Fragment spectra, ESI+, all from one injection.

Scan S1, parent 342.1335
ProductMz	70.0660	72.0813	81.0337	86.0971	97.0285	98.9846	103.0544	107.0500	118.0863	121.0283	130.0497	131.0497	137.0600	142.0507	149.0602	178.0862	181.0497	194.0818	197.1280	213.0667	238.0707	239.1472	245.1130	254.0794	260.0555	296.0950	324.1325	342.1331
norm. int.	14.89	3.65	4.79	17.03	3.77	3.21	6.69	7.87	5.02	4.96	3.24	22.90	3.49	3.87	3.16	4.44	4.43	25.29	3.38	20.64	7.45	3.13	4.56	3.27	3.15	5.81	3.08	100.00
label	C4H8N+	C4H10N+	C5H5O+	C5H12N+	C5H5O2+	-	C8H7+	C7H7O+	C5H12NO2+	C7H5O2+	C5H8NO3+	C9H7O+	C8H9O2+	C6H8NO3+	C9H9O2+	C10H12NO2+	C9H9O4+	C10H12NO3+	-	-	-	-	-	-	C13H10NO5+ loss of C6H10	-	-	C19H20NO5+ precursor
Result: Tentative composition C19H20NO5+. This scan alone may not settle the call. Retention 9.2 min.

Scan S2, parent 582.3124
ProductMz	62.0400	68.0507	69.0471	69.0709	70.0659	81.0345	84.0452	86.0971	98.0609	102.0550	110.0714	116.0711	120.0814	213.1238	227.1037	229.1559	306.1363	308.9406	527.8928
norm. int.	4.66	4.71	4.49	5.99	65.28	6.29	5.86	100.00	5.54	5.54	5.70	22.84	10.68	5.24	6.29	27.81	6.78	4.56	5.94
label	-	C4H6N+	-	C5H9+	C4H8N+	C5H5O+	C4H6NO+	C5H12N+	C5H8NO+	C4H8NO2+	C5H8N3+	C5H10NO2+	C8H10N+	C10H17N2O3+	C10H15N2O4+	C11H21N2O3+	C17H16N5O+	-	-
Result: Ion C27H44N5O9+, likely [M+H]+ of C27H43N5O9; structure open. Retention 9.1 min.

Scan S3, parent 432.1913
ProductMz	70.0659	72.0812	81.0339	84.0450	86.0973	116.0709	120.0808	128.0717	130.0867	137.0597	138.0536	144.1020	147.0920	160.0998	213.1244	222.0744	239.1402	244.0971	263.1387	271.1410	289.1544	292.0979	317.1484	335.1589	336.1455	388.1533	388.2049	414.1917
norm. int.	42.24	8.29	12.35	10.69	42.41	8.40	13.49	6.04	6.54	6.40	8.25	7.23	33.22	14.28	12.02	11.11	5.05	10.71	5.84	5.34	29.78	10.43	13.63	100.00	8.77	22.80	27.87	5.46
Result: Fragments with one fitting formula: 147.0920 C9H11N2+, 130.0867 C6H12NO2+, 128.0717 C6H10NO2+, 120.0808 C8H10N+, 116.0709 C5H10NO2+, 86.0973 C5H12N+, 84.0450 C4H6NO+, 81.0339 C5H5O+, 72.0812 C4H10N+, 70.0659 C4H8N+. Formula: undetermined. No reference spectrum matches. Retention 9.2 min.

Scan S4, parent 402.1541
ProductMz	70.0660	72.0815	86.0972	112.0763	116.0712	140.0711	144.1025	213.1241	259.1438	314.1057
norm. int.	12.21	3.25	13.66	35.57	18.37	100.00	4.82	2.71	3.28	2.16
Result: Fragments with one fitting formula: 140.0711 C7H10NO2+, 116.0712 C5H10NO2+, 112.0763 C6H10NO+, 86.0972 C5H12N+, 70.0660 C4H8N+. Formula: undetermined. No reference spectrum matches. Retention 9.2 min.

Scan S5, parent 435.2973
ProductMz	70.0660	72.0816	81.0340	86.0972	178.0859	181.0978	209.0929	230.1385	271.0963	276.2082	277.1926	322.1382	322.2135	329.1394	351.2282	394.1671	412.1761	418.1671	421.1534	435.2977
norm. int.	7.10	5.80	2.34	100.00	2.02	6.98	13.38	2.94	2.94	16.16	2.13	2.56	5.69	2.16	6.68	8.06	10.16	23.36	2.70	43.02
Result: Fragments with one fitting formula: 86.0972 C5H12N+, 72.0816 C4H10N+, 70.0660 C4H8N+. Formula: undetermined. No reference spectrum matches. Retention 9.2 min.

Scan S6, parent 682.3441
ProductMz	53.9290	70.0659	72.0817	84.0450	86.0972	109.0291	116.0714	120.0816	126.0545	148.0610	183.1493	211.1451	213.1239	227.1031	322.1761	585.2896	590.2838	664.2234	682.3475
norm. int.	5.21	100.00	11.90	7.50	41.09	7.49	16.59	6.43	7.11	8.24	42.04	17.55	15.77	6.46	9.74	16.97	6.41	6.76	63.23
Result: Fragments with one fitting formula: 120.0816 C8H10N+, 116.0714 C5H10NO2+, 109.0291 C6H5O2+, 86.0972 C5H12N+, 84.0450 C4H6NO+, 72.0817 C4H10N+, 70.0659 C4H8N+. Formula: undetermined. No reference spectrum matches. Retention 9.2 min.

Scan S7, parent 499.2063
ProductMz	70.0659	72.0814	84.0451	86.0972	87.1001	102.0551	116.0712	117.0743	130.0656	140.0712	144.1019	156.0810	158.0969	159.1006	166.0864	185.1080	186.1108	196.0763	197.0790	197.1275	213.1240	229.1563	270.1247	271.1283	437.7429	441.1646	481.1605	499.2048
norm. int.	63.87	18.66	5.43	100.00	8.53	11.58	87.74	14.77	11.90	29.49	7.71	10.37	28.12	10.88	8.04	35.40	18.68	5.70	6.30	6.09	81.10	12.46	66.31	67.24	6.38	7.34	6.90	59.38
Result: Fragments with one fitting formula: 158.0969 C11H12N+, 156.0810 C11H10N+, 140.0712 C7H10NO2+, 130.0656 C9H8N+, 116.0712 C5H10NO2+, 102.0551 C4H8NO2+, 86.0972 C5H12N+, 84.0451 C4H6NO+, 72.0814 C4H10N+, 70.0659 C4H8N+. Formula: undetermined. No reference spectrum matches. Retention 9.2 min.

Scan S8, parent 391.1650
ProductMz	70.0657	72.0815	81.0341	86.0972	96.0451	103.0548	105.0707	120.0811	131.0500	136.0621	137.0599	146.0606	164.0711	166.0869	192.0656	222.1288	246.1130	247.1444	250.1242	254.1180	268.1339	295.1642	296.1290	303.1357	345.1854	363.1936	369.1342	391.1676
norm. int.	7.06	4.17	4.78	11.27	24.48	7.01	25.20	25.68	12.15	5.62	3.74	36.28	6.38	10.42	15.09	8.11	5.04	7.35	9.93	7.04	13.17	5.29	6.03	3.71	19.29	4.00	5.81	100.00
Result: Tentative formulas, best first: C23H23N2O4+ (score 0.60, explains 81%). Top candidate: [M+H]+ of C23H22N2O4. If C23H23N2O4+: peaks explained: 303.1357 C16H19N2O4+, 296.1290 C18H18NO3+, 268.1339 C17H18NO2+, 254.1180 C16H16NO2+, 250.1242 C17H16NO+, 246.1130 C14H16NO3+, 222.1288 C16H16N+, 192.0656 C10H10NO3+, 166.0869 C9H12NO2+, 164.0711 C9H10NO2+, 146.0606 C9H8NO+, 137.0599 C8H9O2+, 131.0500 C9H7O+, 120.0811 C8H10N+, 105.0707 C8H9+, 103.0548 C8H7+, 96.0451 C5H6NO+, 86.0972 C5H12N+, 81.0341 C5H5O+, 72.0815 C4H10N+, 70.0657 C4H8N+. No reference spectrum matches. Retention 9.1 min.

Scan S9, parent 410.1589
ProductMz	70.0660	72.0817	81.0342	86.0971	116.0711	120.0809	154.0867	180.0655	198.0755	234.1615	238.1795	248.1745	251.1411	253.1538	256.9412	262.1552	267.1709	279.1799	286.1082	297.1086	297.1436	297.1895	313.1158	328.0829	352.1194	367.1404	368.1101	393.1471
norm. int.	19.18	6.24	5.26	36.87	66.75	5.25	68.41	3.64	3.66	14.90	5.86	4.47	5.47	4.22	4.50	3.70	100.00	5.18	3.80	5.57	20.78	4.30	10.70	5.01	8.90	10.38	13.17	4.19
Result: Fragments with one fitting formula: 154.0867 C8H12NO2+, 120.0809 C8H10N+, 116.0711 C5H10NO2+, 86.0971 C5H12N+, 81.0342 C5H5O+, 72.0817 C4H10N+, 70.0660 C4H8N+. Tentative formulas, best first: C15H28N3O8S+ (score 0.16, explains 86%). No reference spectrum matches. Retention 9.2 min.

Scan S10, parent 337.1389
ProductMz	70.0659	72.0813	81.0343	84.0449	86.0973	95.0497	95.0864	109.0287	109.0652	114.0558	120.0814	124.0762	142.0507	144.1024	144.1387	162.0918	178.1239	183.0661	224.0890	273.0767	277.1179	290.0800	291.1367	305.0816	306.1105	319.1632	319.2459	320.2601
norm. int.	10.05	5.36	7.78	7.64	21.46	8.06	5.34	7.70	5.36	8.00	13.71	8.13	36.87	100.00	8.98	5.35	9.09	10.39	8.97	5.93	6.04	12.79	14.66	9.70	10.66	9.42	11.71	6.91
label	C4H8N+	C4H10N+	C5H5O+	C4H6NO+	C5H12N+	C6H7O+	C7H11+	C6H5O2+	C7H9O+	C5H8NO2+	C8H10N+	C7H10NO+	C6H8NO3+	C7H14NO2+	-	C10H12NO+	C11H16NO+	C9H11O4+	-	C15H13O5+ loss of CH8N2O	-	C15H14O6+•	-	-	-	-	-	-
Result: Ion C16H21N2O6+, likely [M+H]+ of C16H20N2O6; structure open. Retention 9.2 min.

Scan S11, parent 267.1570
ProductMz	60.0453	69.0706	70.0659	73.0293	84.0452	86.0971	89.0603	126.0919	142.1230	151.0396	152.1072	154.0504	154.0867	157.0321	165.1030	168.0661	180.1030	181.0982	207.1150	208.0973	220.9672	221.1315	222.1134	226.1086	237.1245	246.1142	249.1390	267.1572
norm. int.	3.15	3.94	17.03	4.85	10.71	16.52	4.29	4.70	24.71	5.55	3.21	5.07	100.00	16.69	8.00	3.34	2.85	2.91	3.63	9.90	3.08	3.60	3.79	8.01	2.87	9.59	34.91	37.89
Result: Fragments with one fitting formula: 142.1230 C8H16NO+, 86.0971 C5H12N+, 70.0659 C4H8N+. Formula: undetermined. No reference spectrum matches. Retention 9.1 min.

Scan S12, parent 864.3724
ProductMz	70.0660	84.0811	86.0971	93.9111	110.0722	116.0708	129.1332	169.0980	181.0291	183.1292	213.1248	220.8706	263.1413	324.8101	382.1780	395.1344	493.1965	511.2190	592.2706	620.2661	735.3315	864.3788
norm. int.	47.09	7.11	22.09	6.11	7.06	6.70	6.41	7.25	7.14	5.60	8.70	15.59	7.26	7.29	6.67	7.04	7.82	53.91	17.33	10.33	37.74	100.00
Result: Fragments with one fitting formula: 169.0980 C8H13N2O2+, 116.0708 C5H10NO2+, 86.0971 C5H12N+, 84.0811 C5H10N+, 70.0660 C4H8N+. Formula: undetermined. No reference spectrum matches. Retention 9.1 min.

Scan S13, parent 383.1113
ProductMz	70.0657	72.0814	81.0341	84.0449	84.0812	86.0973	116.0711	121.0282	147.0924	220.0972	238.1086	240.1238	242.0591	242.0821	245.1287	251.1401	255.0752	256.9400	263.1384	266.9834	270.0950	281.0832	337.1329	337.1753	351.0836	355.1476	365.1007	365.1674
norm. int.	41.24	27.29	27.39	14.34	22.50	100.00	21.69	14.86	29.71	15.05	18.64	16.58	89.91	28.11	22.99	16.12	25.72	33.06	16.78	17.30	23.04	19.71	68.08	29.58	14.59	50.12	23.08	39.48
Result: Fragments with one fitting formula: 147.0924 C9H11N2+, 116.0711 C5H10NO2+, 86.0973 C5H12N+, 84.0812 C5H10N+, 84.0449 C4H6NO+, 81.0341 C5H5O+, 72.0814 C4H10N+, 70.0657 C4H8N+. Formula: undetermined. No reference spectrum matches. Retention 9.1 min.

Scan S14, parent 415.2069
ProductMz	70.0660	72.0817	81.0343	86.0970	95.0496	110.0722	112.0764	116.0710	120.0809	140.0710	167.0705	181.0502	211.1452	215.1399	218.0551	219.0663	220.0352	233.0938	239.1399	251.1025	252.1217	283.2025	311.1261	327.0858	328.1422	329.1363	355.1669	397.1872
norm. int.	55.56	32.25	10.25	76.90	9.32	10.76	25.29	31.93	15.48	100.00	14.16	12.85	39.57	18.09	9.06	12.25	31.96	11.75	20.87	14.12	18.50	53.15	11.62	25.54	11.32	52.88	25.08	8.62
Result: Fragments with one fitting formula: 140.0710 C7H10NO2+, 120.0809 C8H10N+, 116.0710 C5H10NO2+, 112.0764 C6H10NO+, 110.0722 C5H8N3+, 95.0496 C6H7O+, 86.0970 C5H12N+, 81.0343 C5H5O+, 72.0817 C4H10N+, 70.0660 C4H8N+. Tentative formulas, best first: C19H31N2O8+ (score 0.50, explains 82%). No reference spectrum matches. Retention 9.2 min.

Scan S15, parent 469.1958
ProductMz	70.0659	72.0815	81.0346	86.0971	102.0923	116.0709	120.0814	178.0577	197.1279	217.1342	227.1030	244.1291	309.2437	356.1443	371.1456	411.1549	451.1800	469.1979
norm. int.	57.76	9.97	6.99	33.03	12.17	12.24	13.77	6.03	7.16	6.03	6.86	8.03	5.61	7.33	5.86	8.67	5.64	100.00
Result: Fragments with one fitting formula: 120.0814 C8H10N+, 116.0709 C5H10NO2+, 102.0923 C5H12NO+, 86.0971 C5H12N+, 72.0815 C4H10N+, 70.0659 C4H8N+. Formula: undetermined. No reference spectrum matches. Retention 9.2 min.

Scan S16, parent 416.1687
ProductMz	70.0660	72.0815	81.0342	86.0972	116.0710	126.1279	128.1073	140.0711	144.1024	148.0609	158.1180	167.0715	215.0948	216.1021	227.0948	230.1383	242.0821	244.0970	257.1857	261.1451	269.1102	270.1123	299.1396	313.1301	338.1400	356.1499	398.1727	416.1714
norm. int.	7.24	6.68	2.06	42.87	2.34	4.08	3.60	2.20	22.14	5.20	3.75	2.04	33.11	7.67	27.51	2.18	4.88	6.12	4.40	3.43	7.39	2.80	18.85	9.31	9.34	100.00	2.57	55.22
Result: Mass differences fit C2H4O2 to 356.1499. Fragments with one fitting formula: 144.1024 C7H14NO2+, 86.0972 C5H12N+, 72.0815 C4H10N+, 70.0660 C4H8N+. Formula: undetermined. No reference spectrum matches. Retention 9.1 min.

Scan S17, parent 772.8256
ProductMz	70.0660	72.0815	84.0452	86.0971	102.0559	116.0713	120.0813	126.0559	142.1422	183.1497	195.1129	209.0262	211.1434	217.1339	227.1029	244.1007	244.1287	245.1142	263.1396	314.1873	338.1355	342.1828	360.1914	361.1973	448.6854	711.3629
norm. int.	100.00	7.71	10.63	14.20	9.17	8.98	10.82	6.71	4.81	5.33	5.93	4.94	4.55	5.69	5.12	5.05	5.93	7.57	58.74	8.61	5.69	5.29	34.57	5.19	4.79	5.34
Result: Fragments with one fitting formula: 126.0559 C6H8NO2+, 120.0813 C8H10N+, 116.0713 C5H10NO2+, 102.0559 C4H8NO2+, 86.0971 C5H12N+, 84.0452 C4H6NO+, 72.0815 C4H10N+, 70.0660 C4H8N+. Formula: undetermined. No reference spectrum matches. Retention 9.2 min.

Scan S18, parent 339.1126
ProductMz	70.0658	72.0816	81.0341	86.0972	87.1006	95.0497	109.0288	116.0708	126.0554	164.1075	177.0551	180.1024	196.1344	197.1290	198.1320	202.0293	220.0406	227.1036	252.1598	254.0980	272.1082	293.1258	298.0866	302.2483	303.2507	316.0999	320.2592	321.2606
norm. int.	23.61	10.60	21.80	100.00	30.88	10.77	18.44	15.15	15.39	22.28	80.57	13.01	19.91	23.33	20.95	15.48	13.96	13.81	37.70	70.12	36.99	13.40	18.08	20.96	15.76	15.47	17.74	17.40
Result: Fragments with one fitting formula: 164.1075 C10H14NO+, 126.0554 C6H8NO2+, 116.0708 C5H10NO2+, 109.0288 C6H5O2+, 95.0497 C6H7O+, 86.0972 C5H12N+, 81.0341 C5H5O+, 72.0816 C4H10N+, 70.0658 C4H8N+. Formula: undetermined. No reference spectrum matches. Retention 9.1 min.

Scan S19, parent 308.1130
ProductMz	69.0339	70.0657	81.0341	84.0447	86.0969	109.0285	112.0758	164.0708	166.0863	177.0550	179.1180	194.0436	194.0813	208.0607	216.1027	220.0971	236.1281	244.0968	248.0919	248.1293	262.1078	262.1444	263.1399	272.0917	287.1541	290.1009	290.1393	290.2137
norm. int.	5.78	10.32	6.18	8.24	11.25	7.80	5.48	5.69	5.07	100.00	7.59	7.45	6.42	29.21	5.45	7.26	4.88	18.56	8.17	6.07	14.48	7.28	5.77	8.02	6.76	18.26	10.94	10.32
label	C4H5O+	C4H8N+	C5H5O+	C4H6NO+	C5H12N+	C6H5O2+	C6H10NO+	C9H10NO2+	C9H12NO2+	C10H9O3+	-	-	C10H12NO3+	C10H10NO4+	C13H14NO2+ loss of C2H4O4	C12H14NO3+ loss of C3H4O3	-	-	C13H14NO4+ loss of C2H4O2	-	C14H16NO4+ loss of CH2O2	-	-	-	-	-	-	-
Result: Ion C15H18NO6+, likely [M+H]+ of C15H17NO6; structure open. Retention 9.2 min.

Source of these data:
Source given for the study: cereal vinegar sediment (food)
MS platform: Q Exactive HF-X
Preparation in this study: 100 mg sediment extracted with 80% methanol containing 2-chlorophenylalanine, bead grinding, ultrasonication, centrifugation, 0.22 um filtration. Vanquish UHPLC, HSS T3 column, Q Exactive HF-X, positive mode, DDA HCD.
Extract: 80% methanol
Material: cereal vinegar sediment
Method: positive mode, HSS T3, Q Exactive HF-X
Project: LC-MS raw data for cereal vinegar sediments
Accession: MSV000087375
